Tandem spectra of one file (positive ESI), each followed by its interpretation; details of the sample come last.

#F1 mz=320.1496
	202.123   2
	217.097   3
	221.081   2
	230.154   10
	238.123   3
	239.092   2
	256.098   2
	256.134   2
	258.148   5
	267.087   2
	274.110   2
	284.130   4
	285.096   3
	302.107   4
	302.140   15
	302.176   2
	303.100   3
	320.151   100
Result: Likely formula C17H21NO5 ([M+H]+, ion C17H22NO5+). tR 135 s.

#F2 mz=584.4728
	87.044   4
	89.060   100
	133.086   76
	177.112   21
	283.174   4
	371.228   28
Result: [M+NH4]+ of C30H62O9; a weak lead is CCCCCCCCCCCCCCOCCOCCOCCOCCOCCOCCOCCOCCO or something close to it. Likely class: Organooxygen compounds. tR 675 s.
Structure candidates for C30H62O9 [M+NH4]+, most likely first: CCCCCCCCCCCCCCOCCOCCOCCOCCOCCOCCOCCOCCO, p=0.60; something else, p=0.40
Annotated peaks: 87.044: C4H7O2+; 89.060: C4H9O2+; 133.086: C6H13O3+; 177.112: C8H17O4+; 371.228: C16H35O9+

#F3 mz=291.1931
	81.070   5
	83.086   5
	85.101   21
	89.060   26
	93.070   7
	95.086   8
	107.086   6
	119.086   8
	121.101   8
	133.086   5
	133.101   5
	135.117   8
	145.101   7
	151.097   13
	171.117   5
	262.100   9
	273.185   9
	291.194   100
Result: Fragments with one fitting formula: 151.097 C6H15O4+, 135.117 C10H15+, 133.086 C6H13O3+, 121.101 C9H13+, 107.086 C8H11+, 95.086 C7H11+, 93.070 C7H9+, 89.060 C4H9O2+, 85.101 C6H13+, 83.086 C6H11+, 81.070 C6H9+. Often a marker: 133.086 (polyethylene glycol unit), 89.060 (polyethylene glycol unit); isomers are possible. No confident formula. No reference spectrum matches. tR 605 s.

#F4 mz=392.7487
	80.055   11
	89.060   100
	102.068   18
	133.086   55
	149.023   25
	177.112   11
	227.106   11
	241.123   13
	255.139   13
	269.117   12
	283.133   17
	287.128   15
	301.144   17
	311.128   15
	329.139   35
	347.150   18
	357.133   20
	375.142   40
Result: Fragments with one fitting formula: 133.086 C6H13O3+, 89.060 C4H9O2+. Often a marker: 133.086 (polyethylene glycol unit), 89.060 (polyethylene glycol unit); isomers are possible. No confident formula. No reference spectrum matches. tR 309 s.

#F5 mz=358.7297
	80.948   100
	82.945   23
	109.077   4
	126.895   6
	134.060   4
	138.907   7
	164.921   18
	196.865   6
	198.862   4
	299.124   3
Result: Likely inorganic or metal-containing ion. tR 41 s.

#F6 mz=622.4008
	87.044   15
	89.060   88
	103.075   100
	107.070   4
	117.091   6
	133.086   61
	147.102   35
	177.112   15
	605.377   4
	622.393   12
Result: [M+NH4]+ of C27H56O14; best candidate, uncertain: COCCOCCOCCOCCOCCOCCOCCOCCOCCOCCOCCOCCOCCO. Likely class: Organooxygen compounds. tR 310 s.
Structure candidates for C27H56O14 [M+NH4]+, most likely first: COCCOCCOCCOCCOCCOCCOCCOCCOCCOCCOCCOCCOCCO, p=0.64; something else, p=0.36
Annotated peaks: 87.044: C4H7O2+; 89.060: C4H9O2+; 103.075: C5H11O2+; 107.070: C4H11O3+; 117.091: C6H13O2+; 133.086: C6H13O3+; 147.102: C7H15O3+; 177.112: C8H17O4+

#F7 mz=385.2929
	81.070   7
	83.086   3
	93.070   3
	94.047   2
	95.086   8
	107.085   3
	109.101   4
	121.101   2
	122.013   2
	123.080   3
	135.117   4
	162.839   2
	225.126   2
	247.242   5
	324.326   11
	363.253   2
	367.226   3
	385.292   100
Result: Ion formula C20H42NaO5+; adduct and structure open. Likely class: Organooxygen compounds. This ion alone may not settle the call. tR 688 s.
Annotated peaks: 81.070: C6H9+; 83.086: C6H11+; 93.070: C7H9+; 95.086: C7H11+; 107.085: C8H11+; 109.101: C8H13+; 121.101: C9H13+; 123.080: C8H11O+; 135.117: C10H15+; 247.242: C18H31+ (C2H11NaO5 lost); 385.292: precursor

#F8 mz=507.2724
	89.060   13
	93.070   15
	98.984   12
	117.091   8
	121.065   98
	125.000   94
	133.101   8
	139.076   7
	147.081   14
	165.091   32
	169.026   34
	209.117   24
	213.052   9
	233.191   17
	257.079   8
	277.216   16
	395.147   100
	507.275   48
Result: [M+H]+ of C24H43O9P; best candidate, uncertain: CC(C)(C)CC(C)(C)c1ccc(OCCOCCOCCOCCOCCOP(=O)(O)O)cc1. tR 587 s.
Structure candidates for C24H43O9P [M+H]+, most likely first: CC(C)(C)CC(C)(C)c1ccc(OCCOCCOCCOCCOCCOP(=O)(O)O)cc1, p=0.57; something else, p=0.43
Annotated peaks: 89.060: C4H9O2+; 93.070: C7H9+; 98.984: H4O4P+; 117.091: C6H13O2+; 121.065: C8H9O+; 125.000: C2H6O4P+; 133.101: C10H13+; 139.076: C8H11O2+; 147.081: C10H11O+; 165.091: C10H13O2+; 169.026: C4H10O5P+; 209.117: C12H17O3+; 213.052: C6H14O6P+; 233.191: C16H25O+; 257.079: C8H18O7P+; 277.216: C18H29O2+; 395.147: C16H28O9P+ (C8H16 lost); 507.275: precursor

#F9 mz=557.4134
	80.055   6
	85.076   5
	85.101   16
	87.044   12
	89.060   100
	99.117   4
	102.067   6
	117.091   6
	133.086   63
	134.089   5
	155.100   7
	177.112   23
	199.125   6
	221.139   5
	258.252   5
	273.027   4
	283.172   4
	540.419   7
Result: Fragments with one fitting formula: 133.086 C6H13O3+, 117.091 C6H13O2+, 89.060 C4H9O2+, 87.044 C4H7O2+, 85.101 C6H13+, 85.076 C4H9N2+. Often a marker: 133.086 (polyethylene glycol unit), 89.060 (polyethylene glycol unit); isomers are possible. No confident formula. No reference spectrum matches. tR 701 s.

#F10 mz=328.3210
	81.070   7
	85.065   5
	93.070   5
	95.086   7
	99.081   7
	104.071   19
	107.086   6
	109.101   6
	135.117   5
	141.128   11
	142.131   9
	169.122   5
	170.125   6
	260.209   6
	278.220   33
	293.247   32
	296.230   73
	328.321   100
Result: Tentative composition C20H42NO2+. Much of the strong signal is not assigned to this ion. tR 631 s.

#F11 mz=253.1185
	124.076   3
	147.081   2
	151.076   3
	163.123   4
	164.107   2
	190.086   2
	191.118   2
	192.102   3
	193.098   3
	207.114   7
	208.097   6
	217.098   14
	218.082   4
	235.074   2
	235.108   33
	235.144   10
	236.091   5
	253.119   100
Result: Likely formula C12H16N2O4 ([M+H]+, ion C12H17N2O4+). tR 121 s.
Annotated peaks: 124.076: C7H10NO+ (C5H7NO3 lost); 147.081: C10H11O+ (C2H6N2O3 lost); 151.076: C9H11O2+ (C3H6N2O2 lost); 163.123: C10H15N2+ (C2H2O4 lost); 164.107: C10H14NO+ (C2H3NO3 lost); 190.086: C11H12NO2+ (CH5NO2 lost); 191.118: C11H15N2O+ (CH2O3 lost); 192.102: C11H14NO2+ (CH3NO2 lost); 193.098: C10H13N2O2+ (C2H4O2 lost); 208.097: C11H14NO3+ (CH3NO lost); 217.098: C12H13N2O2+ (2 H2O lost); 218.082: C12H12NO3+ (H2O + NH3 lost); 235.108: C12H15N2O3+ (H2O lost); 253.119: precursor

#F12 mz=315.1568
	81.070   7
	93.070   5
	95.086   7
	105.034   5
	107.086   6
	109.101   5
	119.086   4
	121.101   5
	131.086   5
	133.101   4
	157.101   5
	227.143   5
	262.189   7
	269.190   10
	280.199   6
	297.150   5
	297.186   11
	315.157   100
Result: Ion formula C17H24NaO4+; adduct and structure open. This ion alone may not settle the call. tR 588 s.
Annotated peaks: 81.070: C6H9+; 93.070: C7H9+; 95.086: C7H11+; 105.034: C7H5O+; 107.086: C8H11+; 109.101: C8H13+; 119.086: C9H11+ (C8H13NaO4 lost); 121.101: C9H13+ (C8H11NaO4 lost); 131.086: C10H11+ (C7H13NaO4 lost); 133.101: C10H13+ (C7H11NaO4 lost); 157.101: C12H13+ (C5H11NaO4 lost); 227.143: C16H19O+ (CH5NaO3 lost); 315.157: precursor

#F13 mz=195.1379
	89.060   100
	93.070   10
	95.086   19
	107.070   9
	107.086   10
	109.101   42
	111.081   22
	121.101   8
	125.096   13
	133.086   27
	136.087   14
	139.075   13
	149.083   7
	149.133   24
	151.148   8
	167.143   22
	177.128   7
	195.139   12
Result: Likely formula C12H18O2 ([M+H]+, ion C12H19O2+). tR 679 s.
Annotated peaks: 93.070: C7H9+ (C5H10O2 lost); 95.086: C7H11+ (C5H8O2 lost); 107.086: C8H11+ (C4H8O2 lost); 109.101: C8H13+ (C4H6O2 lost); 111.081: C7H11O+ (C5H8O lost); 121.101: C9H13+ (C3H6O2 lost); 125.096: C8H13O+ (C4H6O lost); 139.075: C8H11O2+ (C4H8 lost); 149.133: C11H17+ (CH2O2 lost); 151.148: C11H19+ (CO2 lost); 167.143: C11H19O+ (CO lost); 177.128: C12H17O+ (H2O lost); 195.139: precursor

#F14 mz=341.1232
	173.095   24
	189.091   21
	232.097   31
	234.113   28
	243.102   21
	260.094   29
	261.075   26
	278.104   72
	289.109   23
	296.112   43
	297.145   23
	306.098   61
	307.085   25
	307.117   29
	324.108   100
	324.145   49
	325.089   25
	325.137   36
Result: Tentative composition C16H21O8+. Much of the strong signal is not assigned to this ion. tR 166 s.

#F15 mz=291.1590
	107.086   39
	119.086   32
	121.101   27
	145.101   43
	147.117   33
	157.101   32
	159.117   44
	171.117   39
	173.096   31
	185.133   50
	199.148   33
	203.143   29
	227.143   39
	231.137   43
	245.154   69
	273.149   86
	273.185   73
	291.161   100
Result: Neutral losses: H2O to 273.149, CH2O2 to 245.154, C2H4O2 to 231.137, C5H8O4 to 159.117. Fragments with one fitting formula: 171.117 C13H15+, 159.117 C12H15+, 157.101 C12H13+, 147.117 C11H15+, 145.101 C11H13+, 121.101 C9H13+, 119.086 C9H11+, 107.086 C8H11+. No confident formula. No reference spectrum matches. tR 463 s.

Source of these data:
Source given for the study: environmental samples
Mass spectrometer: Q Exactive
Run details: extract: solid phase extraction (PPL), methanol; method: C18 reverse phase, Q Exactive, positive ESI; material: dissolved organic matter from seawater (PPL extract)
Project: Lab ETNP 2017 and 2018
Keywords: DOM, marine metabolomes
